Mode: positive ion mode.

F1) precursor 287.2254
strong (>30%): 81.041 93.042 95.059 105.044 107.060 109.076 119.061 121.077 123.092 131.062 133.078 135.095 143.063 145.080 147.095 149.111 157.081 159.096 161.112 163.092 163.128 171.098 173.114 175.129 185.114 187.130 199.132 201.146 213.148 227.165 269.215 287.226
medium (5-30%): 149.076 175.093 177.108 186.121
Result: Mass differences fit H2O to 269.215. RT = 357 s

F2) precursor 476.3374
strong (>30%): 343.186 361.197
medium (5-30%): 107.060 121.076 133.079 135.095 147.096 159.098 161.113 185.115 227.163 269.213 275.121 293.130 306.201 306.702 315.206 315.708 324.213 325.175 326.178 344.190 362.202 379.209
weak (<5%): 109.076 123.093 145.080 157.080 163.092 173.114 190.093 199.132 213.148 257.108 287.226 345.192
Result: By mass alone: 121.076 C7H9N2+, 107.060 C6H7N2+. RT = 360 s

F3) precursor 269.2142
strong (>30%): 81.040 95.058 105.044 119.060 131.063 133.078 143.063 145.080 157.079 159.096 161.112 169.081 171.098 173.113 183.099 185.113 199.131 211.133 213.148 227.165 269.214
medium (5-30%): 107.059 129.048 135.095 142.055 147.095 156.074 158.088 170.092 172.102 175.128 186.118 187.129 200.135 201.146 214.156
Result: Not annotated. RT = 362 s

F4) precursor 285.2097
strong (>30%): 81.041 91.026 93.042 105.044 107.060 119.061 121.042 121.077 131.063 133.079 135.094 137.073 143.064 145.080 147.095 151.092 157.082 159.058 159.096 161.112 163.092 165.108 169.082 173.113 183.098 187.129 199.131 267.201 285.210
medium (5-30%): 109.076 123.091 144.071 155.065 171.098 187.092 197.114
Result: By mass alone: 121.077 C7H9N2+, 109.076 C6H9N2+. RT = 397 s

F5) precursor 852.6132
strong (>30%): 667.604 [C45H79O3+] 668.609 [C41H83NO3P+]
medium (5-30%): 85.073 113.106 184.055 428.316 [C27H42NO3+] 429.311 [C24H46O4P+] 665.583 [C38H82O6P+] 669.613 850.672
weak (<5%): 71.055 80.922 99.090 121.038 128.126 145.081 154.993 155.162 167.984 169.172 183.195 197.212 239.167 253.100 321.096 327.314 341.206 397.301 400.319 425.298 531.274 533.266 545.814 689.850 709.448
Result: Tentative composition C48H87NO9P+. RT = 402 s

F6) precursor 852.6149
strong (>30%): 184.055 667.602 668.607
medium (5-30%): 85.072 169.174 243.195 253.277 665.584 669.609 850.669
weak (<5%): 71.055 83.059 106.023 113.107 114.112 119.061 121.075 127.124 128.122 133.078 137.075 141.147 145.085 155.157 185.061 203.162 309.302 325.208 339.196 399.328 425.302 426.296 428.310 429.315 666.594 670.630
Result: Tentative composition C48H87NO9P+. RT = 439 s

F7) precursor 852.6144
strong (>30%): 184.056 667.603 [C45H79O3+] 668.607
medium (5-30%): 85.073 113.109 155.159 428.309 669.610
weak (<5%): 71.054 86.072 88.012 95.058 99.091 119.060 127.123 128.128 131.064 133.079 141.141 159.098 169.175 183.194 185.060 185.115 243.201 253.277 254.277 309.301 415.314 425.299 429.316 512.335 665.591 666.597 [C41H81NO3P+] 850.565 850.693
Result: Tentative composition C48H87NO9P+. RT = 475 s

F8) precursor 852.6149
strong (>30%): 184.056 667.603 [C45H79O3+] 668.608
medium (5-30%): 85.072 99.091 428.312 [C20H47NO6P+] 665.585 669.607
weak (<5%): 71.054 98.956 113.108 121.076 123.092 127.125 128.120 131.062 141.143 155.159 159.096 161.109 169.178 175.129 183.192 185.058 253.278 309.304 327.320 425.297 426.302 512.337 666.594 717.542 849.587 850.613 850.672 850.728
Result: Tentative composition C48H87NO9P+. RT = 510 s

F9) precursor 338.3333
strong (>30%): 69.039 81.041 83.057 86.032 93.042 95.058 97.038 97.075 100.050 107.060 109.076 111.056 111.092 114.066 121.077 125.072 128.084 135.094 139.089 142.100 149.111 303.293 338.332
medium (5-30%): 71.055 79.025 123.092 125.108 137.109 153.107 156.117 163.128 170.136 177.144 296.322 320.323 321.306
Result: Mass differences fit NH3 to 321.306, H2O to 320.323, C2H2O to 296.322. By mass alone: 114.066 C4H8N3O+, 111.092 C6H11N2+, 111.056 C5H7N2O+, 109.076 C6H9N2+, 107.060 C6H7N2+. RT = 525 s

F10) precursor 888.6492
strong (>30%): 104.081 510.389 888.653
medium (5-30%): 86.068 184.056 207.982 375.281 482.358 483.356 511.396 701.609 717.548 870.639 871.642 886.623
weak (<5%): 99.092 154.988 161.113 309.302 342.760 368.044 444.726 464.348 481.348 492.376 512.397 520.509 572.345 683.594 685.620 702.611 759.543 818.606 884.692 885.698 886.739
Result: Mass differences fit H2O to 870.639. By mass alone: 104.081 C3H10N3O+, 99.092 C5H11N2+. RT = 533 s

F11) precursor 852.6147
strong (>30%): 667.603 [C45H79O3+] 668.606
medium (5-30%): 85.073 113.109 184.055 425.298 428.310 665.587 [C45H77O3+] 666.593 [C41H81NO3P+] 669.611
weak (<5%): 71.055 99.089 121.077 127.125 133.079 141.143 145.081 154.989 155.158 169.176 173.116 183.193 185.062 243.198 253.277 309.298 327.322 338.296 415.310 426.302 429.316 670.611 717.535 849.586 850.576 850.678
Result: Tentative composition C48H87NO9P+. RT = 553 s

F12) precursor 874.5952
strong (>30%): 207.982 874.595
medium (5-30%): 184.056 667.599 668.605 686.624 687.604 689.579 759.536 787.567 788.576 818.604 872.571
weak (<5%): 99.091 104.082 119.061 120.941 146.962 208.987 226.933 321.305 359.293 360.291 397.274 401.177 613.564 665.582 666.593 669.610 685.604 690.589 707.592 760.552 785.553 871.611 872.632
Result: Tentative composition C48H86NNaO9P+. Another ion of the same compound would help confirm this. RT = 566 s

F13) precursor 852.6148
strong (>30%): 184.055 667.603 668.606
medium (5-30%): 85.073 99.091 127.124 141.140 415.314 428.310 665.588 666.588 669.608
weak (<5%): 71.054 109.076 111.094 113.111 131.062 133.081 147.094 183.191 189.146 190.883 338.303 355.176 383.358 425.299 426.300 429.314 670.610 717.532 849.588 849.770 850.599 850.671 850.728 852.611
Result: Tentative composition C48H87NO9P+. RT = 587 s

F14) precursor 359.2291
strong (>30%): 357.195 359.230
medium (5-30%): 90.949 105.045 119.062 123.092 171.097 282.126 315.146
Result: By mass alone: 123.092 C7H11N2+, 105.045 C6H5N2+. RT = 612 s

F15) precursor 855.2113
strong (>30%): 855.210 [C42H40NaO18+ (precursor)]
medium (5-30%): 223.048 299.054 [C16H11O6+] 355.061 356.062 357.059 359.019 371.094 [C14H20NaO10+] 372.093 430.085 667.604 668.605
weak (<5%): 71.054 149.024 [C8H5O3+] 167.036 184.055 224.055 225.035 281.036 282.042 284.998 285.999 286.998 297.074 [C15H14NaO5+] 301.056 [C12H13O9+] 341.005 343.007 358.063 360.022 361.020 [C16H9O10+] 373.088 [C17H18NaO8+] 374.091 429.084 [C12H22NaO15+] 431.082 669.612 853.609
Result: Tentative composition C42H40NaO18+. A better scan would help confirm this. RT = 613 s

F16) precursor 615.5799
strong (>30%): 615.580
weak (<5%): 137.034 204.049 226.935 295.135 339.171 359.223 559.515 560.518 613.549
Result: Reads as inorganic or metal-containing ion. A better scan would help confirm this. RT = 667 s

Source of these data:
Acquired on: maXis
This injection: run type: standard; method: C18 reverse phase, ESI positive, maXis; extract: dichloromethane-methanol (1:1)
Project: Sarcophyton coral samples from Palau
